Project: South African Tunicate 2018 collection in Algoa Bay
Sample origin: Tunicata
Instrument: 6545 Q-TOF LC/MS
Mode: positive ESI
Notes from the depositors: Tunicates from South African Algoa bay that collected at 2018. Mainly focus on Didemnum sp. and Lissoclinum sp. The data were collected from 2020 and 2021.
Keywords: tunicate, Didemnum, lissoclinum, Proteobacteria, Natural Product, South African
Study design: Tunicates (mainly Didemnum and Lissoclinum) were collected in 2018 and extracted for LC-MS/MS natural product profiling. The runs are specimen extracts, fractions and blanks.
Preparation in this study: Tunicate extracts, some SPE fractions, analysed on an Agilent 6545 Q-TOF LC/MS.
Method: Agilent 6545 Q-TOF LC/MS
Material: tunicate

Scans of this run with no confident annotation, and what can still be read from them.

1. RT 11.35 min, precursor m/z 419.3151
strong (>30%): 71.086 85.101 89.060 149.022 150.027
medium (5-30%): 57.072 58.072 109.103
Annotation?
Composition C26H43O4+; not identified further. This scan alone may not settle the call.
Ranked candidates for C26H42O4 [M+H]+: Diisononyl phthalate, CC(C)CCCCCCOC(=O)c1ccccc1C(=O)OCCCCCCC(C)C (23%); Bis(3,5,5-trimethylhexyl) phthalate, CC(CCOC(=O)c1ccccc1C(=O)OCCC(C)CC(C)(C)C)CC(C)(C)C (11%); not listed (66%)
Peak assignments: 71.086 C5H11+; 85.101 C6H13+; 149.022 C8H5O3+

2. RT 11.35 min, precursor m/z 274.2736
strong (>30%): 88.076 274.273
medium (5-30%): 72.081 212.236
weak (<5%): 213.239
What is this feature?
Composition C16H36NO2+; not identified further.
Ranked candidates for C16H32O2 [M+NH4]+: Palmitic acid, CCCCCCCCCCCCCCCC(=O)O (26%); 1-hydroxy-3-hexadecanone, CCCCCCCCCCCCCC(=O)CCO (14%); not listed (60%)
Peak assignments: 72.081 C4H10N+; 88.076 C4H10NO+; 274.273 C16H36NO2+ (precursor)

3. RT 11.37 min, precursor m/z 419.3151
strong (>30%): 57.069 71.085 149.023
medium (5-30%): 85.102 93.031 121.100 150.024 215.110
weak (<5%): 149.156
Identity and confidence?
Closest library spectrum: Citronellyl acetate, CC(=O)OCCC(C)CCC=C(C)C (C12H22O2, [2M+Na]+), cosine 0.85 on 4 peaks; too weak to name it. Ranked ion formulas (unconfirmed): C26H43O4+ 0.75. Assuming C26H43O4+: fragment formulas: 149.023 C8H5O3+, 85.102 C6H13+, 71.085 C5H11+, 57.069 C4H9+.

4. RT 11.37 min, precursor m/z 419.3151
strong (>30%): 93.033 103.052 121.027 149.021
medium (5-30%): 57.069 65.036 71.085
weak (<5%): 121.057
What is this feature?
Composition C26H43O4+; not identified further. This scan alone may not settle the call.

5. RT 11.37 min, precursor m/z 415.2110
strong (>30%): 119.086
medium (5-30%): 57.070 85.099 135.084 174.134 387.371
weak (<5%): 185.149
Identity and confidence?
Tentative composition C24H31O6+.
Ranked candidates: Dimethyldibenzylidene sorbitol, Cc1ccc(C2OC3COC(c4ccc(C)c(C)c4)OC3C(C(O)CO)O2)cc1C as [M+H]+ (23%); CCc1ccc(C2OC3COC(c4ccc(CC)cc4)OC3C(C(O)CO)O2)cc1 as [M+H]+ (9%); Schizandrin, COc1cc2c(c(OC)c1OC)-c1c(cc(OC)c(OC)c1OC)CC(C)(O)C(C)C2 as [M+H-H2O]+ (9%); not listed (59%)
Peak assignments: 57.070 C4H9+; 119.086 C9H11+

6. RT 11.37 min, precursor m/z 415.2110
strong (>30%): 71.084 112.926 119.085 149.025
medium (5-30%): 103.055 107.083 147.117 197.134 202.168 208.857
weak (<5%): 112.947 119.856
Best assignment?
Composition C24H31O6+; not identified further. This scan alone may not settle the call.

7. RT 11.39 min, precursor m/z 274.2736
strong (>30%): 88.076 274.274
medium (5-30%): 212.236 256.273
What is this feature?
Composition C16H36NO2+; not identified further.
Ranked candidates: Palmitic acid, CCCCCCCCCCCCCCCC(=O)O as [M+NH4]+ (26%); Lauryldiethanolamine, CCCCCCCCCCCCN(CCO)CCO as [M+H]+ (5%); not listed (69%)
Peak assignments: 88.076 C4H10NO+; 274.274 C16H36NO2+ (precursor)

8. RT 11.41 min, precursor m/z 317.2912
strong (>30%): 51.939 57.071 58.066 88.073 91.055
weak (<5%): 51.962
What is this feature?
By mass alone: 91.055 C7H7+, 58.066 C3H8N+. Commonly read as 91.055 (benzyl or tropylium), though other structures fit.

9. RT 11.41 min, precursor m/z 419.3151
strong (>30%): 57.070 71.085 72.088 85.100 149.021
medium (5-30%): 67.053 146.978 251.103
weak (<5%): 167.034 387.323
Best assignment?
By mass alone: 85.100 C6H13+, 71.085 C5H11+, 67.053 C5H7+, 57.070 C4H9+.

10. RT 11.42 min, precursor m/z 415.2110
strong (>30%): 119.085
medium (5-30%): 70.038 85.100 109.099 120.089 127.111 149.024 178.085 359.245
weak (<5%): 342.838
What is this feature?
Tentative composition C24H31O6+.
Ranked candidates: Schizandrin, COc1cc2c(c(OC)c1OC)-c1c(cc(OC)c(OC)c1OC)CC(C)(O)C(C)C2 as [M+H-H2O]+ (26%); Dimethyldibenzylidene sorbitol, Cc1ccc(C2OC3COC(c4ccc(C)c(C)c4)OC3C(C(O)CO)O2)cc1C as [M+H]+ (3%); not listed (71%)
Peak assignments: 85.100 C6H13+; 119.085 C9H11+; 127.111 C8H15O+; 149.024 C8H5O3+

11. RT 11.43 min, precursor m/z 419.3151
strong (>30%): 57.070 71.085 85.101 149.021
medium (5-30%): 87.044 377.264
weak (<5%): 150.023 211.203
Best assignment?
By mass alone: 87.044 C4H7O2+, 85.101 C6H13+, 71.085 C5H11+, 57.070 C4H9+.

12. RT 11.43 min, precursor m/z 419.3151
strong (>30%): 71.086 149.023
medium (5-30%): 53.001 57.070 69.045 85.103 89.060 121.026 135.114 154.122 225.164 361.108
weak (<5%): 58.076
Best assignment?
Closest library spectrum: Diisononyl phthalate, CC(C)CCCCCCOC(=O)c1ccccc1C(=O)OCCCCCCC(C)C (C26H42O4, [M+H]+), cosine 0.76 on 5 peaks; too weak to name it. By mass alone: 89.060 C4H9O2+, 71.086 C5H11+, 69.045 C3H5N2+, 57.070 C4H9+. Commonly read as 89.060 (polyethylene glycol unit), though other structures fit.

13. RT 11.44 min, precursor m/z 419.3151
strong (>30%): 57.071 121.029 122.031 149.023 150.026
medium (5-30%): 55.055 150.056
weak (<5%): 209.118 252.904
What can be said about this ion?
Likely formula C26H42O4 ([M+H]+, ion C26H43O4+). Likely class: Benzene and substituted derivatives.
Ranked candidates for C26H42O4 [M+H]+: Octyl decyl phthalate, CCCCCCCCCCOC(=O)c1ccccc1C(=O)OCCCCCCCC (10%); Diisononyl phthalate, CC(C)CCCCCCOC(=O)c1ccccc1C(=O)OCCCCCCC(C)C (7%); Dinonyl phthalate, CCCCCCCCCOC(=O)c1ccccc1C(=O)OCCCCCCCCC (5%); not listed (78%)
Peak assignments: 55.055 C4H7+; 121.029 C7H5O2+; 149.023 C8H5O3+

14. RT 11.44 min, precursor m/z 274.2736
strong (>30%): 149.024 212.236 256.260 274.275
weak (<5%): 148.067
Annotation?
Tentative composition C16H36NO2+.

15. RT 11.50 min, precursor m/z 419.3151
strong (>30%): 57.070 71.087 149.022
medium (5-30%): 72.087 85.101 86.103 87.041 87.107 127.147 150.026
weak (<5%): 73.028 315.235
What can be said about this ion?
Composition C26H43O4+; not identified further. This scan alone may not settle the call. Much of the strong signal is not assigned to this ion.

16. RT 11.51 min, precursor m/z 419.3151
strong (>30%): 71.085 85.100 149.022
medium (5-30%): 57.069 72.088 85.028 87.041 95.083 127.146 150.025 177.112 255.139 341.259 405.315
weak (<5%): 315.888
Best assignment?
Composition C26H43O4+; not identified further. This scan alone may not settle the call.

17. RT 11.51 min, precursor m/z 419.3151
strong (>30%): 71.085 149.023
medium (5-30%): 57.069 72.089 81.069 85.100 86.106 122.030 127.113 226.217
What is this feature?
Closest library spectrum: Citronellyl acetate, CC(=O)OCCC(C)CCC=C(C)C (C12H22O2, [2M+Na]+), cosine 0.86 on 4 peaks; too weak to name it. Ranked ion formulas (unconfirmed): C26H43O4+ 0.76. The first would be C26H42O4 as [M+H]+. Assuming C26H43O4+: main product ions: 149.023 C8H5O3+, 85.100 C6H13+, 71.085 C5H11+, 57.069 C4H9+.

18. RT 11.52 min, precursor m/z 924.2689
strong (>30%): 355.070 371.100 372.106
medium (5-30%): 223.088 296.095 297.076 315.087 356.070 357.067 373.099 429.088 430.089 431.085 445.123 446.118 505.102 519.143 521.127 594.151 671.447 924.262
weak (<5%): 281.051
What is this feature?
Likely siloxane background ion. This scan alone may not settle the call.

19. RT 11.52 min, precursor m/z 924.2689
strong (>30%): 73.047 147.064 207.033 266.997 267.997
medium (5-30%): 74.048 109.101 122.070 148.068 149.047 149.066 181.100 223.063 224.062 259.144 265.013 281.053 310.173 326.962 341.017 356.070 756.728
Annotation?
Likely siloxane background ion.

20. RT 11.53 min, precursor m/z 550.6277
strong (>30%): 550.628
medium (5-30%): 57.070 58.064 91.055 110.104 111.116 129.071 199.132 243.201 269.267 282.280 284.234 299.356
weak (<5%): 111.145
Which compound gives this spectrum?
Tentative composition C38H80N+.

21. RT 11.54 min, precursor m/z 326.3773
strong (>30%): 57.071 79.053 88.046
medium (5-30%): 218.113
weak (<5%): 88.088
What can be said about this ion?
Tentative composition C22H48N+. This scan alone may not settle the call.

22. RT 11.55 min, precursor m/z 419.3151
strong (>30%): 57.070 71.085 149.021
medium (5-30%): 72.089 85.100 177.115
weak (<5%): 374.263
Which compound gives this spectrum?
Composition C26H43O4+; not identified further. This scan alone may not settle the call. Much of the strong signal is not assigned to this ion.
